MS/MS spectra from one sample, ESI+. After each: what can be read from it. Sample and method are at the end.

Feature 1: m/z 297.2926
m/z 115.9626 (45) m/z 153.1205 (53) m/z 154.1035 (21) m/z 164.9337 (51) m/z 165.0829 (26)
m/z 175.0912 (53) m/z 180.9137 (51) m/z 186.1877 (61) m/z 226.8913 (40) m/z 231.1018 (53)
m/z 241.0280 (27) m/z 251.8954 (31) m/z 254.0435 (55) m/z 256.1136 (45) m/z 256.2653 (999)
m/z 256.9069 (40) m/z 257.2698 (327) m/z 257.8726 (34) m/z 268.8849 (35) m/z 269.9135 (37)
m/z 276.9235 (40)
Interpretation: Ion formula probably C18H37N2O+. A better scan would help confirm this. Retention 10.6 min.
Fragment ions: 256.2653 = C16H34NO+ (C2H3N lost)

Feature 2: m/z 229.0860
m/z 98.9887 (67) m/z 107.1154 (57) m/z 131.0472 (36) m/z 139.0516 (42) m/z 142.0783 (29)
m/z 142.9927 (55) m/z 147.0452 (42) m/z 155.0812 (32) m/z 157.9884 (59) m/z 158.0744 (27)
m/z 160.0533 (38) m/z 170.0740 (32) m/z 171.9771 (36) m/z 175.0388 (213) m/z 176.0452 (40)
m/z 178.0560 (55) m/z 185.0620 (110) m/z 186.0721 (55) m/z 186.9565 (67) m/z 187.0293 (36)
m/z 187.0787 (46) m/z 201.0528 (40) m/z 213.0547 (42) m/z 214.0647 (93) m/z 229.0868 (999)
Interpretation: The ion is C14H13O3+. Retention 10.8 min.

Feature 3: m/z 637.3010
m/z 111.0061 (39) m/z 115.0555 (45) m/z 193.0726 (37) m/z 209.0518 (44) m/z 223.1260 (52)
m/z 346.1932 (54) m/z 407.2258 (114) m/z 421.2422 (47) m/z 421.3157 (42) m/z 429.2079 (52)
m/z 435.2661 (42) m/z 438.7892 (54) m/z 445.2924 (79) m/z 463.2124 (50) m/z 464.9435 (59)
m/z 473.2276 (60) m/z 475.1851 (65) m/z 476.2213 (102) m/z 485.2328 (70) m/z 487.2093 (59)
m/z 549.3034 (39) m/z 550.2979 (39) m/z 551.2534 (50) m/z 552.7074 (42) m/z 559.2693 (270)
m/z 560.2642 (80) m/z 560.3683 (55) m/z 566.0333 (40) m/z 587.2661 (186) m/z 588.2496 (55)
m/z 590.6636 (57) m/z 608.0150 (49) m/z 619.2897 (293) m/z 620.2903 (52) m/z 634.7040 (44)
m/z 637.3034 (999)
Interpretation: Ion formula probably C37H41N4O6+. A better scan would help confirm this. Retention 11.0 min.
Fragment ions: 637.3034 = C37H41N4O6+ precursor; 619.2897 = C37H39N4O5+ (H2O lost); 588.2496 = C36H34N3O5+ (CH7NO lost); 587.2661 = C36H35N4O4+ (CH6O2 lost); 559.2693 = C35H35N4O3+ (C2H6O3 lost); 551.2534 = C34H35N2O5+ (C3H6N2O lost); 550.2979 = C36H40NO4+ (CHN3O2 lost); 475.1851 = C27H27N2O6+ (C10H14N2 lost); 473.2276 = C30H33O5+ (C7H8N4O lost); 346.1932 = C22H24N3O+; 209.0518 = C4H9N4O6+; 193.0726 = C8H9N4O2+; 115.0555 = C9H7+

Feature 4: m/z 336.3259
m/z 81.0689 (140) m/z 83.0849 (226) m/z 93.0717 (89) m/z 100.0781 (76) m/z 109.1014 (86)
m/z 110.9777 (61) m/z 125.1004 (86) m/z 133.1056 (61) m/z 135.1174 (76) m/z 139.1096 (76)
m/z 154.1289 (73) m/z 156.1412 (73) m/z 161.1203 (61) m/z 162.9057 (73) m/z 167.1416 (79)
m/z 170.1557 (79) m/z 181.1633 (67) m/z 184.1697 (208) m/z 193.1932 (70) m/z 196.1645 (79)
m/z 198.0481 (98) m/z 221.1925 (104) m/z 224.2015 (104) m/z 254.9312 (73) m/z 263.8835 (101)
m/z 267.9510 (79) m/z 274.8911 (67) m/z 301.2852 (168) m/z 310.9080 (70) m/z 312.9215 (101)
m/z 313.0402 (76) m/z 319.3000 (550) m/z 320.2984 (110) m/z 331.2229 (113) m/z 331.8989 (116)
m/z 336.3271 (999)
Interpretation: Ion formula probably C22H42NO+. Retention 10.7 min.

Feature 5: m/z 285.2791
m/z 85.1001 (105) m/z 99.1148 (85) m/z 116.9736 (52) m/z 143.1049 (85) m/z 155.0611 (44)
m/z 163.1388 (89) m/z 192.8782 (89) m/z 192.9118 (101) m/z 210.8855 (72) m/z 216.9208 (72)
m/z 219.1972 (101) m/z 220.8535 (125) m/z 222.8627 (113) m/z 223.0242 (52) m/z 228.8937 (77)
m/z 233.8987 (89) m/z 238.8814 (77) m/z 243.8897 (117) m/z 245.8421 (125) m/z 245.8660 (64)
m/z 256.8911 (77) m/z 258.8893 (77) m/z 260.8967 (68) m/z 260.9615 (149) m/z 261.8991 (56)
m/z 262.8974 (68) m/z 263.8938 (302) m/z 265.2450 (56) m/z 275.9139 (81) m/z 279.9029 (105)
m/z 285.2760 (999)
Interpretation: Ion formula probably C18H37O2+. A better scan would help confirm this. Much of the strong signal is not assigned to this ion. Retention 11.1 min.

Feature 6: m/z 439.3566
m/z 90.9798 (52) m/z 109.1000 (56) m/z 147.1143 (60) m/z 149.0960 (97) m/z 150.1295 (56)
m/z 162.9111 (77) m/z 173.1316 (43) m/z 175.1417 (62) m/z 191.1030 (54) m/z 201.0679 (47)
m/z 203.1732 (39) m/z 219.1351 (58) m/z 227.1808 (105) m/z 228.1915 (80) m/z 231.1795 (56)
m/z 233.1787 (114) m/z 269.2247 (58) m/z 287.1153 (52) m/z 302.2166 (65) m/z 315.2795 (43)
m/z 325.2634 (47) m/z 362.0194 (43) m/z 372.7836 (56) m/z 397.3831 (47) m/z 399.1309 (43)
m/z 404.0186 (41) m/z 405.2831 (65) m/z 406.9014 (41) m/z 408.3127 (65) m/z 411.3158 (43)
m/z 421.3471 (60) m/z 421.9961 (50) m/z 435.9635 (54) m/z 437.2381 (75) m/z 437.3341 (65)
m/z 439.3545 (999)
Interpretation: Ion formula probably C30H47O2+. Retention 11.1 min.

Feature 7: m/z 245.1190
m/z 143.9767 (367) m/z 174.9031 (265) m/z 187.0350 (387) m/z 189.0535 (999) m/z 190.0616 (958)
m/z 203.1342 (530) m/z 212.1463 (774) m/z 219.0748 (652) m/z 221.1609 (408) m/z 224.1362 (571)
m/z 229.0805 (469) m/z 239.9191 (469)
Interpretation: The ion is C15H17O3+. A better scan would help confirm this. Retention 10.8 min.

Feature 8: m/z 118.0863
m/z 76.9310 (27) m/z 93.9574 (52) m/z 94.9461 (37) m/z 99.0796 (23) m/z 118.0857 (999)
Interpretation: The ion is C5H12NO2+. Retention 11.0 min.

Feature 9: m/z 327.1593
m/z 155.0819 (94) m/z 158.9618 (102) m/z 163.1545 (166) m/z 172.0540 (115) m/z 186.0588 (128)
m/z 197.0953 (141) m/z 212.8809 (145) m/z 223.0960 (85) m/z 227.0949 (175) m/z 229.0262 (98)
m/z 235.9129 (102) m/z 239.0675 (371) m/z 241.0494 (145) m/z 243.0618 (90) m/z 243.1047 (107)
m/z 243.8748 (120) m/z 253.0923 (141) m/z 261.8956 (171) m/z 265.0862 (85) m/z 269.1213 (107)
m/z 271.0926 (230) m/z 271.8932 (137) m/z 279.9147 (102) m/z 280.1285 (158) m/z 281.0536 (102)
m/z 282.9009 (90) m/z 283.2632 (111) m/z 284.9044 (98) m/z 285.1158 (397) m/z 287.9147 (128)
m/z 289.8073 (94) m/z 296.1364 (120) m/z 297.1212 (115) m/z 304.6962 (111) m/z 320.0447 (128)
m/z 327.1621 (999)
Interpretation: The ion is C20H23O4+. A better scan would help confirm this. Much of the strong signal is not assigned to this ion. Retention 10.7 min.

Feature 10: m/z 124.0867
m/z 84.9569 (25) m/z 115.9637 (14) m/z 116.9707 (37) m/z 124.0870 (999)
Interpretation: Ion formula probably C6H10N3+. A better scan would help confirm this. Retention 10.8 min.

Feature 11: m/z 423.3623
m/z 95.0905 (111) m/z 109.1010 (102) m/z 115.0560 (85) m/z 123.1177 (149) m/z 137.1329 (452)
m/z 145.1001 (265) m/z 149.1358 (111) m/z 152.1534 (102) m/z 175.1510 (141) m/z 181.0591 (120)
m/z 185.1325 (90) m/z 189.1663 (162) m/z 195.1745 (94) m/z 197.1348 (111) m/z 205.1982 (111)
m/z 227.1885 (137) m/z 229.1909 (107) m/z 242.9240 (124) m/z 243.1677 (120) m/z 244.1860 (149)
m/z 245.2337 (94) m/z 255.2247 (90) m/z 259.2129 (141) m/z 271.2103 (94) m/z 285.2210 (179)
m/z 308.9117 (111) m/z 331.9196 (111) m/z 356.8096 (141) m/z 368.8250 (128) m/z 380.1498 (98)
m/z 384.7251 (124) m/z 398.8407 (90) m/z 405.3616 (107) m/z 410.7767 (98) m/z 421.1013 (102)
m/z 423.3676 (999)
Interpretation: Small ions: 137.1329 C10H17+, 123.1177 C9H15+, 109.1010 C8H13+. Formula candidates: C30H47O+ (score 0.13, explains 26%). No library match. Retention 11.0 min.

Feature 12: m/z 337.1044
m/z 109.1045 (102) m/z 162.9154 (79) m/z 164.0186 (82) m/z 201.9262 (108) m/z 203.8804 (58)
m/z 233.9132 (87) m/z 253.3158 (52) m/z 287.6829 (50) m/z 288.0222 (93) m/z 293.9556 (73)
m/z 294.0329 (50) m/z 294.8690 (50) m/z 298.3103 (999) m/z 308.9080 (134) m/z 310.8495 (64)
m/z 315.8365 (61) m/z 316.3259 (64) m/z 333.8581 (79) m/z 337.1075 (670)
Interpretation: Ion formula probably C18H18NaO5+. A better scan would help confirm this. Much of the strong signal is not assigned to this ion. Retention 11.1 min.

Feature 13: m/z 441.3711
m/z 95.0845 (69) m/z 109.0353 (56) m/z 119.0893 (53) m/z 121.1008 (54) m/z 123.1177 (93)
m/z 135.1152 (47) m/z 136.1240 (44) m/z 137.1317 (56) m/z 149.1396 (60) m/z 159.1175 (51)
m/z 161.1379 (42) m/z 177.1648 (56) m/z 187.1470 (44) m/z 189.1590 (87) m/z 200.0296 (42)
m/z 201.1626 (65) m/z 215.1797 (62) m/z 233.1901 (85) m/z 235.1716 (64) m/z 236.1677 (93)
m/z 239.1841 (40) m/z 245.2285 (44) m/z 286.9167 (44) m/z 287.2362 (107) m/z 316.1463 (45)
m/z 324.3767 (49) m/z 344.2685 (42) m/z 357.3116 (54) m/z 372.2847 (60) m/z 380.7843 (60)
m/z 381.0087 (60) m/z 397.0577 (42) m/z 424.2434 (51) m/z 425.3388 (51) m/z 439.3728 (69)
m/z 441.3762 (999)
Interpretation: Ion formula probably C30H49O2+. Retention 10.8 min.

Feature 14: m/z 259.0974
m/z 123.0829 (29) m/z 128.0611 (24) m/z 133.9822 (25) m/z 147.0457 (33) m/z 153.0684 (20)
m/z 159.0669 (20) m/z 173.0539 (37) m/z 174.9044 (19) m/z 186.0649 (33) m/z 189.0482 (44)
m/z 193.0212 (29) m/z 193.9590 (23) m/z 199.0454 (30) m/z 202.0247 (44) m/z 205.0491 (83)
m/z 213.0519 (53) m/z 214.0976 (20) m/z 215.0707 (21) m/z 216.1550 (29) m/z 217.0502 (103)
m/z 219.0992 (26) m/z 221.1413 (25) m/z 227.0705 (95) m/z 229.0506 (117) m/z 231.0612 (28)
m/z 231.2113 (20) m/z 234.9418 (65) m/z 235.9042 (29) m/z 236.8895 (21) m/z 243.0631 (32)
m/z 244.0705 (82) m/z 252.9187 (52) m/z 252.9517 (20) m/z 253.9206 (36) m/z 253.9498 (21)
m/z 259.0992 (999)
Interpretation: Precursor loses CH4O to 227.0705, C3H6 to 217.0502. Formula candidates: C15H15O4+ (score 0.73, explains 43%). If right, neutral C15H14O4, [M+H]+. Under C15H15O4+: fragments: 243.0631 C14H11O4+, 229.0506 C13H9O4+, 227.0705 C14H11O3+, 217.0502 C12H9O4+, 215.0707 C13H11O3+, 205.0491 C11H9O4+, 153.0684 C12H9+. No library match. Retention 10.7 min.

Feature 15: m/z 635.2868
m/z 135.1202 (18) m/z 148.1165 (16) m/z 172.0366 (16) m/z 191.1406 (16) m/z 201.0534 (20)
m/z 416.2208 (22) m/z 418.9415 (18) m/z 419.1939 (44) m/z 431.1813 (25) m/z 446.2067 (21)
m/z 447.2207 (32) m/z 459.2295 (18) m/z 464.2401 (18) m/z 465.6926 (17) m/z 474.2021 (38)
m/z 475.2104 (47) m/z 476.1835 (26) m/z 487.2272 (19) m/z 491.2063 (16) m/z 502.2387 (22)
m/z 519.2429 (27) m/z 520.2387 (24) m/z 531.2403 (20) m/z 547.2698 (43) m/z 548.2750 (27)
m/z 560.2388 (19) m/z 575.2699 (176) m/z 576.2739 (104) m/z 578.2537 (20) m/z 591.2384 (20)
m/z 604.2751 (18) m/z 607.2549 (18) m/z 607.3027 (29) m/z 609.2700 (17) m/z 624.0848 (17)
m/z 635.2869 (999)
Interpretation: Likely formula C37H38N4O6 ([M+H]+, ion C37H39N4O6+). Class: Tetrapyrroles and derivatives. A better scan would help confirm this. Retention 10.5 min.
Fragment ions: 635.2869 = C37H39N4O6+ precursor; 609.2700 = C35H37N4O6+ (C2H2 lost); 607.2549 = C35H35N4O6+ (C2H4 lost); 578.2537 = C36H36NO6+ (CH3N3 lost); 575.2699 = C35H35N4O4+ (C2H4O2 lost); 560.2388 = C36H34NO5+ (CH5N3O lost); 547.2698 = C34H35N4O3+ (C3H4O3 lost); 531.2403 = C33H31N4O3+ (C4H8O3 lost); 520.2387 = C36H30N3O+ (CH9NO5 lost); 519.2429 = C32H31N4O3+ (C5H8O3 lost); 502.2387 = C34H32NO3+ (C3H7N3O3 lost); 491.2063 = C30H27N4O3+ (C7H12O3 lost); 487.2272 = C34H31O3+ (C3H8N4O3 lost); 446.2067 = C26H28N3O4+ (C11H11NO2 lost); 201.0534 = C12H9O3+; 191.1406 = C8H19N2O3+

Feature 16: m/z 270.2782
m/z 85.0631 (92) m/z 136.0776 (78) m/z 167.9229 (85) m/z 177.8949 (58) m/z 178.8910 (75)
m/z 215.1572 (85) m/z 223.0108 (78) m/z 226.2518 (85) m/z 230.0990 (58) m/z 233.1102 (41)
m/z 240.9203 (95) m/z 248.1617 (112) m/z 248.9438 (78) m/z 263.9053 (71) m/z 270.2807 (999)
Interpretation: Ion formula probably C17H36NO+. A better scan would help confirm this. Retention 10.8 min.

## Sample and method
Organism: Citrus sinensis
Acquired on: maXis 4G
Preparation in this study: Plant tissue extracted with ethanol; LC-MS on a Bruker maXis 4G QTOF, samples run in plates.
Sample metadata: health: Sick; hlb disease rating: 4.5; material: Leaf; strain: Parson Brown; genotype: rootstock: Sour Orange
Project: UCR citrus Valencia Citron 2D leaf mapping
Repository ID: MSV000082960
